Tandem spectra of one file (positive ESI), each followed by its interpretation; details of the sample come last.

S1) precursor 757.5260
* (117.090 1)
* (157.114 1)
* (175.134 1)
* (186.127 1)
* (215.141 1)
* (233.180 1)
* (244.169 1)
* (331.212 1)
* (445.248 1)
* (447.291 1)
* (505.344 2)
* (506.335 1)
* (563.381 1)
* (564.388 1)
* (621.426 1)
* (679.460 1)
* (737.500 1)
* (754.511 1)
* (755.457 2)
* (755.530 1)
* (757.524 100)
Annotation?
Ion formula probably C42H75N2NaO6P+. This ion alone may not settle the call. Confidence 0.83. RT 561 s.

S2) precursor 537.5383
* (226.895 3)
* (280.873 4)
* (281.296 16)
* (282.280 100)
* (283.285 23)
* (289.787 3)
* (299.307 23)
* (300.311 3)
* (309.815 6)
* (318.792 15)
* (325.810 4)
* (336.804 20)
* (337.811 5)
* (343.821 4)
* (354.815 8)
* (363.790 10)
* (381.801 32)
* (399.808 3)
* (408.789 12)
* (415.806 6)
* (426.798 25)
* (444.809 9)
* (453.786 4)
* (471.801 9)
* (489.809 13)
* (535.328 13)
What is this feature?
Tentatively N-[2-(hexadecanoylamino)ethyl]hexadecanamide, CCCCCCCCCCCCCCCC(=O)NCCNC(=O)CCCCCCCCCCCCCCC or a related isomer (C34H68N2O2, [M+H]+). RT 677 s.

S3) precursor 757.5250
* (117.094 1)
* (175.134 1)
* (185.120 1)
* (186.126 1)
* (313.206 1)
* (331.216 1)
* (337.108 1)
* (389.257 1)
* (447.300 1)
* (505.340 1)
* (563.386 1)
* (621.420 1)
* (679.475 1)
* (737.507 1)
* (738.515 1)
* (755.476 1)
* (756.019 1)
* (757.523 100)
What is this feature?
Ion formula probably C42H75N2NaO6P+. This ion alone may not settle the call. Confidence 0.88. RT 567 s.

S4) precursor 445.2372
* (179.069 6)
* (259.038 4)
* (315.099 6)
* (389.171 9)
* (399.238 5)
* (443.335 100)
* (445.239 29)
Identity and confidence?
Ion formula probably C20H39NaO7P+. A better scan would help confirm this. Some main peaks are unassigned, so the spectrum may be mixed. RT 693 s.

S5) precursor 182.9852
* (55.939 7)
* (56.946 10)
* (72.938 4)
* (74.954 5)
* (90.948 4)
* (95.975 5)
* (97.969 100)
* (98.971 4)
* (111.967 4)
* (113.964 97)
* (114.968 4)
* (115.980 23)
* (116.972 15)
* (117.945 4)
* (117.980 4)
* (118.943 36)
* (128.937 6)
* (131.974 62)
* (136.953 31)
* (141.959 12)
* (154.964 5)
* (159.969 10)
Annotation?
Reads as inorganic or metal-containing ion. Confidence 0.80. RT 746 s.

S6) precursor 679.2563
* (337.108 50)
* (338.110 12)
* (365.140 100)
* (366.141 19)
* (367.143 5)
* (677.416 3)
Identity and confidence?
Ranked ion formulas (unconfirmed): C33H43O15+ (score 0.15, explains 94%). RT 577 s.

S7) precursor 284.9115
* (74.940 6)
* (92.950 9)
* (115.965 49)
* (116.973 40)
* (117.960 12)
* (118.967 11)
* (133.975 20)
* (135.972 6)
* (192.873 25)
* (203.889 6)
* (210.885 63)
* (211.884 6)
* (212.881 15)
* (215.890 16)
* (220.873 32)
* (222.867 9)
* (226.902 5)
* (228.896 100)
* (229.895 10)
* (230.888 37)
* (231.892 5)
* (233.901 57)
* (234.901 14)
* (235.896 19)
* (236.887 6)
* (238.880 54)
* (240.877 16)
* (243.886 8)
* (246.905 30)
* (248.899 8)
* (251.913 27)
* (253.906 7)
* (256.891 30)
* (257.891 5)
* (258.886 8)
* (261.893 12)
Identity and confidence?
Reads as inorganic or metal-containing ion. Confidence 0.80. RT 644 s.

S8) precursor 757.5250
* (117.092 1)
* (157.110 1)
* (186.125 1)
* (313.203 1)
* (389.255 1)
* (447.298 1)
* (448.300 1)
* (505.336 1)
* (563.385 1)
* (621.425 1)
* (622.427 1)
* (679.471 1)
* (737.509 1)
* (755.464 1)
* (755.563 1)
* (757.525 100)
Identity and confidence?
Ion formula probably C42H75N2NaO6P+. This ion alone may not settle the call. Confidence 0.86. RT 562 s.

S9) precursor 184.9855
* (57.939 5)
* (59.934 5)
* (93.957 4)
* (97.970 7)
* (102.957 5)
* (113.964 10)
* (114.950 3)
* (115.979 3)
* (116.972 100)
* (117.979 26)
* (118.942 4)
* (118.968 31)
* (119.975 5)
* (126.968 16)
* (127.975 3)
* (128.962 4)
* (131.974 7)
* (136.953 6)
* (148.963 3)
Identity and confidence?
Reads as inorganic or metal-containing ion. Confidence 0.80. RT 734 s.

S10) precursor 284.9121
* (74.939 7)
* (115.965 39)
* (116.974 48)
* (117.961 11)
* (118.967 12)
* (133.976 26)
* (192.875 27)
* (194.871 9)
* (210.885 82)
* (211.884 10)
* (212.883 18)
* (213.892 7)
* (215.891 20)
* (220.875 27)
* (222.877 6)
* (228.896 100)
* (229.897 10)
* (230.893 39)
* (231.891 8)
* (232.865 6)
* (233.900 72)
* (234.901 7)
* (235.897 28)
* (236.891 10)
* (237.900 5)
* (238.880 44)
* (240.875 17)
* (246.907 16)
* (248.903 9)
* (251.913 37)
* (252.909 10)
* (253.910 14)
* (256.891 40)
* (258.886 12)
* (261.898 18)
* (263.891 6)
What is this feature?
Reads as inorganic or metal-containing ion. Confidence 0.80. RT 611 s.

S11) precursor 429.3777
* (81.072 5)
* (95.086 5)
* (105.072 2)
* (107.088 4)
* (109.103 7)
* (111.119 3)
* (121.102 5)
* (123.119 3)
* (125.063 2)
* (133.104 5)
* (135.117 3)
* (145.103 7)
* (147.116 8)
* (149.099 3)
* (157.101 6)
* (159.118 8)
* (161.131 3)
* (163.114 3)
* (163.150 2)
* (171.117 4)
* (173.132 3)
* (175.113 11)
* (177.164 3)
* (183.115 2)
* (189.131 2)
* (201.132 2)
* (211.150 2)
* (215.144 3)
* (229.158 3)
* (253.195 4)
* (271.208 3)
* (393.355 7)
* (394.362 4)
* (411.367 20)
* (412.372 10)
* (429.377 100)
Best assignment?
Tentatively CCC(CCC(C)C1CCC2C3C(=O)C=C4CC(O)CCC4(C)C3CCC12C)C(C)C or a related isomer (C29H48O2, [M+H]+). Likely class: Steroids and steroid derivatives. Confidence 0.51. RT 564 s.
Possible structures for C29H48O2 [M+H]+ (probability): CCC(CCC(C)C1CCC2C3C(=O)C=C4CC(O)CCC4(C)C3CCC12C)C(C)C 0.35 | CCC(CCC(C)C1CCC2C3C(C=O)=C4CC(O)CCC4(C)C3CCC12C)C(C)C 0.07 | Stigmastane-3,6-dione, CCC(CCC(C)C1CCC2C3CC(=O)C4CC(=O)CCC4(C)C3CCC12C)C(C)C 0.05 | something else 0.53

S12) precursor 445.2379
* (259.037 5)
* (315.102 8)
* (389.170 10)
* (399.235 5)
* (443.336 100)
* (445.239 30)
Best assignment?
Ion formula probably C20H39NaO7P+. A better scan would help confirm this. Some main peaks are unassigned, so the spectrum may be mixed. RT 696 s.

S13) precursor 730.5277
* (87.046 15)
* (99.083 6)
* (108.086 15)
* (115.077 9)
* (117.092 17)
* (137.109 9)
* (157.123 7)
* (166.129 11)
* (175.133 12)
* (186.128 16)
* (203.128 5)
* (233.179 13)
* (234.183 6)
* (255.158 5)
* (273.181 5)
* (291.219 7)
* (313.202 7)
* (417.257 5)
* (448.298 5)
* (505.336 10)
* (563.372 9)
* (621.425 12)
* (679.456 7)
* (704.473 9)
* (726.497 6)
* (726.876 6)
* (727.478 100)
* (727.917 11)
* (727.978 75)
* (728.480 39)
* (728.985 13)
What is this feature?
Small ions: 137.109 C8H13N2+, 115.077 C6H11O2+, 87.046 C4H7O2+. RT 574 s.

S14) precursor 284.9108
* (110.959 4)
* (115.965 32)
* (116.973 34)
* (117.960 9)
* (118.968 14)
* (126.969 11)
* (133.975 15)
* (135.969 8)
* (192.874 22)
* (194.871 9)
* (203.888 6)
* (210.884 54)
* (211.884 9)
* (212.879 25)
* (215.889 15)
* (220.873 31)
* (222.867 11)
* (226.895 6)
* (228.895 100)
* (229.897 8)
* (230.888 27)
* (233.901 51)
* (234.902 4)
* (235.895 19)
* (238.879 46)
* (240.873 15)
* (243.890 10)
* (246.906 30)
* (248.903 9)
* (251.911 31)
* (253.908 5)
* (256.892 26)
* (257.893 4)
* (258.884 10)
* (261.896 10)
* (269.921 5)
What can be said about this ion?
Reads as inorganic or metal-containing ion. Confidence 0.80. RT 708 s.

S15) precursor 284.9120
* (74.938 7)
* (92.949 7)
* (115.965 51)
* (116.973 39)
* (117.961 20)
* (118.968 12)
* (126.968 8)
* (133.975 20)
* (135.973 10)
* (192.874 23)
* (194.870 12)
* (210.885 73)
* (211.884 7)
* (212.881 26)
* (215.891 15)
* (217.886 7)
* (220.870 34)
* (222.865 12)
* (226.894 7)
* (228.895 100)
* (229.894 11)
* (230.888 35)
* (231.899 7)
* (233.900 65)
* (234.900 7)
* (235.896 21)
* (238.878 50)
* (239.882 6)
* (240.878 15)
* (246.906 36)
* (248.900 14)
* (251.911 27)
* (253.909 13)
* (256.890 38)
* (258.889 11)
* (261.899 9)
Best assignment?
Reads as inorganic or metal-containing ion. Confidence 0.80. RT 677 s.

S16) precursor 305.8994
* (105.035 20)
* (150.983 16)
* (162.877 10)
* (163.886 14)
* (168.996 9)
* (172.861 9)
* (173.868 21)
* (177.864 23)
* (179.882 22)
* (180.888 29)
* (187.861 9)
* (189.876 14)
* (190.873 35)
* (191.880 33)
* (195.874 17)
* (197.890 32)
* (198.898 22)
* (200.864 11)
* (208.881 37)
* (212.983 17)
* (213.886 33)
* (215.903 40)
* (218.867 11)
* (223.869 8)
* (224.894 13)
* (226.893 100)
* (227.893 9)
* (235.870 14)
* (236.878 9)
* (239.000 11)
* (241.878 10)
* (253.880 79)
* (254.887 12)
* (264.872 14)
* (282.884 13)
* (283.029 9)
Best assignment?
Reads as inorganic or metal-containing ion. Confidence 0.80. RT 743 s.

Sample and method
Organism: Homo sapiens
MS platform: maXis
Preparation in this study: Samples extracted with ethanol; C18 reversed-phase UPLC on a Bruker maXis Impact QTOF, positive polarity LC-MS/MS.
Material: skin swab
Method: C18 RP-UPLC maXis Impact positive mode
Clinical group: healthy late preterm infant
